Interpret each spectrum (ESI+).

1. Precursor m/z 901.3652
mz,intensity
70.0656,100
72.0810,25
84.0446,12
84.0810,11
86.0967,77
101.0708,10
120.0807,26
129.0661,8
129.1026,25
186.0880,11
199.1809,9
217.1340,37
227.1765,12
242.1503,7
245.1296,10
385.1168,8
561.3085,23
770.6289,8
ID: By mass alone: 129.1026 C6H13N2O+, 129.0661 C5H9N2O2+, 120.0807 C8H10N+, 101.0708 C4H9N2O+, 86.0967 C5H12N+, 84.0810 C5H10N+, 84.0446 C4H6NO+, 72.0810 C4H10N+, 70.0656 C4H8N+. Often a marker: 120.0807 (phenylalanine immonium), 86.0967 (leucine or isoleucine immonium), 70.0656 (proline immonium); isomers are possible. Observed at 4.1 min.

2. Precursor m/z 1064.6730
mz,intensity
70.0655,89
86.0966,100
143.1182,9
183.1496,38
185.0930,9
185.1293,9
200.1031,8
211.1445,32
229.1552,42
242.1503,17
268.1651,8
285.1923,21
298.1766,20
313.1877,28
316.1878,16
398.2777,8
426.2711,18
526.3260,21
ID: By mass alone: 143.1182 C7H15N2O+, 86.0966 C5H12N+, 70.0655 C4H8N+. Often a marker: 86.0966 (leucine or isoleucine immonium), 70.0655 (proline immonium); isomers are possible. Observed at 4.0 min.

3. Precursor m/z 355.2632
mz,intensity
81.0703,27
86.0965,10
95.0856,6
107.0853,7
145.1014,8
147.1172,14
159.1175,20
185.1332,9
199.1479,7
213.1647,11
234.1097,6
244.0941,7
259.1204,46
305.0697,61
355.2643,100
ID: By mass alone: 159.1175 C12H15+, 147.1172 C11H15+, 145.1014 C11H13+, 107.0853 C8H11+, 95.0856 C7H11+, 86.0965 C5H12N+, 81.0703 C6H9+. Often a marker: 86.0965 (leucine or isoleucine immonium); isomers are possible. Observed at 4.1 min.

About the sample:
Organism or sample type: Mus musculus
Instrument: Q Exactive
Study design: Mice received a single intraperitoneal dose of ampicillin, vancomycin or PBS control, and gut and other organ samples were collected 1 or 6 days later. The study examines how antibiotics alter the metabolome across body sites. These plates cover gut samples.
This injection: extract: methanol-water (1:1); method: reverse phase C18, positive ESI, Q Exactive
Data set: ABX 3D Mouse Plates 1-16
Keywords: 3DMouse
Repository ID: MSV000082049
